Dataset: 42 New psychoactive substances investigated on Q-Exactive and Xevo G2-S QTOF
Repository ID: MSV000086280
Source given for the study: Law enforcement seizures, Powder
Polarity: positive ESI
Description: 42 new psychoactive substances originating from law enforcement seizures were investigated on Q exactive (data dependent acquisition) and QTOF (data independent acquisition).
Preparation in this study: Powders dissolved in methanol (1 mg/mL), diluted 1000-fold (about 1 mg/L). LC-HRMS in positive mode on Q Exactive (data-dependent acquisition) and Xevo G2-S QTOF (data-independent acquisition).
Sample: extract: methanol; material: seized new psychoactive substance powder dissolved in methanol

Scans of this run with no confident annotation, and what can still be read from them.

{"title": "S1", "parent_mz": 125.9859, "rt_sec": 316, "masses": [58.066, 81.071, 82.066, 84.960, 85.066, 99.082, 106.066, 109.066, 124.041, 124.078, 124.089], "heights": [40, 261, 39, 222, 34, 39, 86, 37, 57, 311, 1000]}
Unknown.

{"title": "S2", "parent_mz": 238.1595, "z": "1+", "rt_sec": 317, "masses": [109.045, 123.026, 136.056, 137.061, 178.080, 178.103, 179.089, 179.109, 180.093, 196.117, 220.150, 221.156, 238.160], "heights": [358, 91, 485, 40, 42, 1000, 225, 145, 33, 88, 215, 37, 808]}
Ion formula probably C14H21FNO+.
Chance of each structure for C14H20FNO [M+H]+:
- 1-(4-fluorophenyl)-2-(propan-2-ylamino)pentan-1-one, CCCC(NC(C)C)C(=O)c1ccc(F)cc1, p=0.27
- not listed, p=0.73
Annotated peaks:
- 109.045: C7H6F+
- 123.026: C7H4FO+
- 136.056: C8H7FN+
- 178.103: C11H13FN+ (loss of C3H8O)
- 220.150: C14H19FN+ (loss of H2O)
- 238.160: C14H21FNO+ (precursor)

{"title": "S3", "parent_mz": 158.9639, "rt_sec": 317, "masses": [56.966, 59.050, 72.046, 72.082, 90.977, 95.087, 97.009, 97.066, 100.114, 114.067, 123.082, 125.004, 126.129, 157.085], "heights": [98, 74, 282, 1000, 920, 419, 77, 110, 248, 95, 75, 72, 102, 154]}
No annotation.

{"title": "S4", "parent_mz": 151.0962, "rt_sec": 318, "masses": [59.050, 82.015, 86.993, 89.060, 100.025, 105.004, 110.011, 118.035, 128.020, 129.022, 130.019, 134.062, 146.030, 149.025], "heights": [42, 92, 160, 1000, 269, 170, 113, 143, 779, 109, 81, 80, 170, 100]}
Likely Triethylene glycol, OCCOCCOCCO (C6H14O4, [M+H]+). Some main peaks are unassigned, so the spectrum may be mixed.

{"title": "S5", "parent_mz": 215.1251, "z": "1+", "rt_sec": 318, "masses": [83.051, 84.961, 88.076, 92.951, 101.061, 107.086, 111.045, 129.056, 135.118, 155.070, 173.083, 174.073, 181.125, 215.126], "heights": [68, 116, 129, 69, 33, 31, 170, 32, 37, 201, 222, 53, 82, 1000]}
Unassigned.

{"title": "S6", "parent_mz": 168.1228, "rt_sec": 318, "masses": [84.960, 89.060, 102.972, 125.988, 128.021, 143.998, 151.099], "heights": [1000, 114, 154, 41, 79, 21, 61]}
Composition C6H18NO4+; not identified further. Some main peaks are unassigned, so the spectrum may be mixed.

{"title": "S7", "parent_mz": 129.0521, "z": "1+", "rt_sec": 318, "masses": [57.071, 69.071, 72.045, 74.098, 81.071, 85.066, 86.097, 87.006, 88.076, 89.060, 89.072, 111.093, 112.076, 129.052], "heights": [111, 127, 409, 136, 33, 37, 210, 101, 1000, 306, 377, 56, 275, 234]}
Precursor loses C3H6 to 87.006. Small ions: 89.060 C4H9O2+, 57.071 C4H9+.

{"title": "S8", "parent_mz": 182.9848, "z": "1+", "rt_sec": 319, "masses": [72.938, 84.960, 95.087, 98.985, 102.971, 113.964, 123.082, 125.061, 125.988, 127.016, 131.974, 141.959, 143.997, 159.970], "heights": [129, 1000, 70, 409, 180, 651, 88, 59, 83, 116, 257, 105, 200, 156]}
Reads as inorganic or metal-containing ion. This scan alone may not settle the call.

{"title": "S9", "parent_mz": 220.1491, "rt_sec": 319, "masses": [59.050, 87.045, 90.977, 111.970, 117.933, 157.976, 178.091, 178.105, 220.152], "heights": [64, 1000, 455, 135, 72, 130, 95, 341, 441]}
Small ions: 59.050 C3H7O+.

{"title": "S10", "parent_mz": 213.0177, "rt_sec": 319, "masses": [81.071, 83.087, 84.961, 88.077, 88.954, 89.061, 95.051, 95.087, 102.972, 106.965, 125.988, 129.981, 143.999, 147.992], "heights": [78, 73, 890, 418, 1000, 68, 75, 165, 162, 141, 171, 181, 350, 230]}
Small ions: 89.061 C4H9O2+.

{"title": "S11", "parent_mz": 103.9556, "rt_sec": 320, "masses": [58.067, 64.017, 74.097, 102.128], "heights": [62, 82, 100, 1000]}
Unknown.

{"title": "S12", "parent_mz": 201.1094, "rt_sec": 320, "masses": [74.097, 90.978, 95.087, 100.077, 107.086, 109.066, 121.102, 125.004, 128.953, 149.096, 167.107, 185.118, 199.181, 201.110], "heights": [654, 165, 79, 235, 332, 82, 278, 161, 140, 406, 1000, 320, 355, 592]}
Ion formula probably C8H18NaO4+. Another ion of the same compound would help confirm this. Some main peaks are unassigned, so the spectrum may be mixed.

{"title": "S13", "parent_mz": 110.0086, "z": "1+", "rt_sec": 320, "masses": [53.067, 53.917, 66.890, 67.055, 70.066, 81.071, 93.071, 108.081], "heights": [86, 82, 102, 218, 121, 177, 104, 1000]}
Unknown.

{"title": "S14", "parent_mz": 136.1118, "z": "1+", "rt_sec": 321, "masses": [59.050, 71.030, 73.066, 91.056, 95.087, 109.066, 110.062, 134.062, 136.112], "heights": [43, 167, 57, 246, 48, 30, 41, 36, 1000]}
Composition C9H14N+; not identified further.

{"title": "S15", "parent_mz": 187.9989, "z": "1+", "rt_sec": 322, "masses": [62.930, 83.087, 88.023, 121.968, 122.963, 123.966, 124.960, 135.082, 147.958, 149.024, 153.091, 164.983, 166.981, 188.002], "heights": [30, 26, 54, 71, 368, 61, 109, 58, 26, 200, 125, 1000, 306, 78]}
Reads as inorganic or metal-containing ion.

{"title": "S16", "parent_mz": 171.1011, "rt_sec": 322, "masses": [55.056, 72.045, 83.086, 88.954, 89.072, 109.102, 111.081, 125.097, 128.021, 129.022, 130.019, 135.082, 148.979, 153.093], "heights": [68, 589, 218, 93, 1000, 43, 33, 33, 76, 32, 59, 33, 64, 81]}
Ion formula probably C9H15O3+. Another ion of the same compound would help confirm this.

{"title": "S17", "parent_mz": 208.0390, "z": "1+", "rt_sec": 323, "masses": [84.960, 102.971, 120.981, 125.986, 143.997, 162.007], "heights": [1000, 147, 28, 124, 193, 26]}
Likely calcium adduct ion: CaC7H10N3O2+.

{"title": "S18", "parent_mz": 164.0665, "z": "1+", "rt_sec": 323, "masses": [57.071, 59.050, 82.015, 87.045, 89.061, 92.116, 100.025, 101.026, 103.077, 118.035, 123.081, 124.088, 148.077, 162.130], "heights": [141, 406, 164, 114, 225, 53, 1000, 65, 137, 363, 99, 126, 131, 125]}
Likely magnesium adduct ion: MgC6H10N3O+. This scan alone may not settle the call.

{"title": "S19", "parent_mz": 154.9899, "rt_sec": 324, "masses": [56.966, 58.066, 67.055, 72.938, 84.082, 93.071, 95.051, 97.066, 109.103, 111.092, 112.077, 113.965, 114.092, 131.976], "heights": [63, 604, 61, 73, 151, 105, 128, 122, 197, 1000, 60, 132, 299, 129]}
Unknown.

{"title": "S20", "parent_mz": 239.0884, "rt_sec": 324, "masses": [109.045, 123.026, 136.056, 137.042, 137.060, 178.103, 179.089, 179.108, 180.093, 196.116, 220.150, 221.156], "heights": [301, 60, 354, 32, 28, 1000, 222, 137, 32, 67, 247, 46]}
Composition C10H16NaO5+; not identified further. Another ion of the same compound would help confirm this. Some main peaks are unassigned, so the spectrum may be mixed.

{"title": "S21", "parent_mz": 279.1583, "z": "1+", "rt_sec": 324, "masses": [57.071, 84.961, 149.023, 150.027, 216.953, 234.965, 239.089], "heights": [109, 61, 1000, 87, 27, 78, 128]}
Tentative formulas, best first: C16H23O4+ (score 0.45, explains 44%). Small ions: 57.071 C4H9+.

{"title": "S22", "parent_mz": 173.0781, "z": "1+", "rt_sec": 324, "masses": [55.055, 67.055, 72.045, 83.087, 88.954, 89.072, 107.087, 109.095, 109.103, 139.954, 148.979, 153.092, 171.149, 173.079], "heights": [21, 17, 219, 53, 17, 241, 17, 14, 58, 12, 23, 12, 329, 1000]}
No confident match or formula.

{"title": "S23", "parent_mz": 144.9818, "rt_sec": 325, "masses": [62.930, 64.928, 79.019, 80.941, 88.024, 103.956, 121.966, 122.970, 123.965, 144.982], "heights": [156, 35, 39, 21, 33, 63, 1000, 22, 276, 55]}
Reads as inorganic or metal-containing ion.

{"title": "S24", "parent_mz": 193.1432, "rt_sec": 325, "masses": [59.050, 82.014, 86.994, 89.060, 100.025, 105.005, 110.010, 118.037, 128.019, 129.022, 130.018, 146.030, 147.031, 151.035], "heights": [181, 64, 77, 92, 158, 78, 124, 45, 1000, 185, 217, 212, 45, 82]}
Ion formula probably C12H18NO+. The selected precursor is its M+1 isotope peak.

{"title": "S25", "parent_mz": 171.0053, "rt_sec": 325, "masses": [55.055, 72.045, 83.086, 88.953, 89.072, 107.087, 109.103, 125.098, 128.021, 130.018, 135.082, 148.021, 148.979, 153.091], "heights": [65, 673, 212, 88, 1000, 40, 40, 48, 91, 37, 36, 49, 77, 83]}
No annotation.

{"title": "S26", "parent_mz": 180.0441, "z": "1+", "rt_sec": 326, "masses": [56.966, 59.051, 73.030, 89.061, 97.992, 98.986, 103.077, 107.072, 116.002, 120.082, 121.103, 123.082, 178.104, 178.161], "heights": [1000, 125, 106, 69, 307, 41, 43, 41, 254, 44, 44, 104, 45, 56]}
Likely calcium adduct ion: CaC6H10N3O+.

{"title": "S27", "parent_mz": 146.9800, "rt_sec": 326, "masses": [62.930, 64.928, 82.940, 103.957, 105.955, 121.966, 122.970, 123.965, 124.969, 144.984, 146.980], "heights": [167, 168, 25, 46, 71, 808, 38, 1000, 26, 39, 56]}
Reads as inorganic or metal-containing ion.

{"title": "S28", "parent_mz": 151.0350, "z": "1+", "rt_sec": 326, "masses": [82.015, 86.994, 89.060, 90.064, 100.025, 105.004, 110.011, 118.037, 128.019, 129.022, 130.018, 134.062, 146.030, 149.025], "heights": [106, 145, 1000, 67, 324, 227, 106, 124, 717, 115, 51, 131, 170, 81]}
Likely magnesium adduct ion: MgC5H7N2O2+.

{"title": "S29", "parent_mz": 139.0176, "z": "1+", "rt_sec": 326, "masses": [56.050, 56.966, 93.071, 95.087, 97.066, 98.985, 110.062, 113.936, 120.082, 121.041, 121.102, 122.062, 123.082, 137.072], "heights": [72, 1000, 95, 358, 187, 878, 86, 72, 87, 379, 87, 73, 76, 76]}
Likely calcium adduct ion: CaC4H7N2O+. This scan alone may not settle the call.
